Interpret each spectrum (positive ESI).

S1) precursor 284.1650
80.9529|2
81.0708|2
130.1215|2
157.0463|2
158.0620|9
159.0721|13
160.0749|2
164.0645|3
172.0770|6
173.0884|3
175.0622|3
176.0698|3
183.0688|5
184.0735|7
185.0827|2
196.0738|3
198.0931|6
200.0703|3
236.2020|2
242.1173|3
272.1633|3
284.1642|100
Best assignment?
Low-mass fragments fit 81.0708 C6H9+. No formula scored well. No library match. Observed at 281 s.

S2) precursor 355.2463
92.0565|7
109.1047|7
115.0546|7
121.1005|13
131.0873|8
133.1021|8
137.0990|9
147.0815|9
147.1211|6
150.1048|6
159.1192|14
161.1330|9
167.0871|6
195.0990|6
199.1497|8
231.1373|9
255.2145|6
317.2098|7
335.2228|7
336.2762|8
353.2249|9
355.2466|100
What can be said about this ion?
Best ion formula, uncertain: C18H36NaO5+. This ion alone may not settle the call. Observed at 284 s.

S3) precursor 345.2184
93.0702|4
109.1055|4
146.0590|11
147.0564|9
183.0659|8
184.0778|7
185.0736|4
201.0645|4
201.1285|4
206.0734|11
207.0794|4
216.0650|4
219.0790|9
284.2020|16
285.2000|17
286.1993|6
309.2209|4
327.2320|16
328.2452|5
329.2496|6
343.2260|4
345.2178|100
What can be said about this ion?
Best ion formula, uncertain: C20H29N2O3+. A better scan would help confirm this. Observed at 286 s.

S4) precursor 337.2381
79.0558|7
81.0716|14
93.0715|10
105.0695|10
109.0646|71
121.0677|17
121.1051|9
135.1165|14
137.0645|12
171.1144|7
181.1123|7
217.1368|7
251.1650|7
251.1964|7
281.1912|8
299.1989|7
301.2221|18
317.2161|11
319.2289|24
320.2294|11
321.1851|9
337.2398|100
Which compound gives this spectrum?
The ion is C20H33O4+. Observed at 286 s.

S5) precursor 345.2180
146.0617|13 (C9H8NO+)
147.0552|3 (C8H7N2O+)
161.0714|3 (C9H9N2O+)
170.0614|7 (C11H8NO+)
173.0713|2 (C10H9N2O+)
184.0762|9 (C12H10NO+)
185.0800|4
187.0856|2
198.0542|2
199.0887|3 (C12H11N2O+)
201.0666|2 (C11H9N2O2+)
206.0695|5 (C10H10N2O3+•)
207.0783|2 (C10H11N2O3+)
216.0639|3
219.0763|8 (C11H11N2O3+)
284.2012|16 (C19H26NO+)
285.1977|32 (C18H25N2O+)
286.2060|4
299.2063|2
301.2288|2 (C19H29N2O+)
327.2361|6
345.2184|100 (C20H29N2O3+ (precursor))
Identity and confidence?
C20H29N2O3+; most likely C20H28N2O3 as [M+H]+. No structure assigned. Confidence 0.82. Observed at 287 s.

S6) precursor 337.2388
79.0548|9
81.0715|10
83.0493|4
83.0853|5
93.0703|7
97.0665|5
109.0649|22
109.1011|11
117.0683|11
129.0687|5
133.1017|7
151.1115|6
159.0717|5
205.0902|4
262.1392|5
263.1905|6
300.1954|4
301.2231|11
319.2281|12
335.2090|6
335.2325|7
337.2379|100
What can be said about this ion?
Best ion formula, uncertain: C20H33O4+. Observed at 287 s.

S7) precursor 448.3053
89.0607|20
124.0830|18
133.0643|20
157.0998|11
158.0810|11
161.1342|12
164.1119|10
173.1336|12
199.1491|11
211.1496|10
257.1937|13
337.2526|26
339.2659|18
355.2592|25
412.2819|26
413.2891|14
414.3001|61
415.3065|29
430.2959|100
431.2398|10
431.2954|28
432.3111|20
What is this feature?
The ion is C26H42NO5+. A better scan would help confirm this. Observed at 287 s.

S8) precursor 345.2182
146.0605|7 (C9H8NO+)
147.0573|6
161.0728|2
170.0621|4
172.0399|2 (C10H6NO2+)
184.0777|6 (C12H10NO+)
185.0715|3 (C11H9N2O+)
186.0780|2
187.0878|2 (C11H11N2O+)
199.0888|3 (C12H11N2O+)
201.0650|2
206.0693|5 (C10H10N2O3+•)
207.0781|3 (C10H11N2O3+)
216.0659|3 (C12H10NO3+)
219.0773|9 (C11H11N2O3+)
284.2011|10 (C19H26NO+)
285.1973|23 (C18H25N2O+)
286.1951|3 (C19H26O2+•)
299.2099|2
327.2078|2 (C20H27N2O2+)
327.2336|2
345.2182|100 (C20H29N2O3+ (precursor))
What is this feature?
C20H29N2O3+; most likely C20H28N2O3 as [M+H]+. No structure assigned. Confidence 0.83. Observed at 288 s.

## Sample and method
Source: Homo sapiens
Mass spectrometer: maXis
Study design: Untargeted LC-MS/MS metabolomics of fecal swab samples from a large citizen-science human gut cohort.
Material: feces
Extract: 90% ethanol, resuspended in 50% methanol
Clinical group: unhealthy (not otherwise specified)
Dataset: AmericanGut3K dataset
Keywords: Fecal
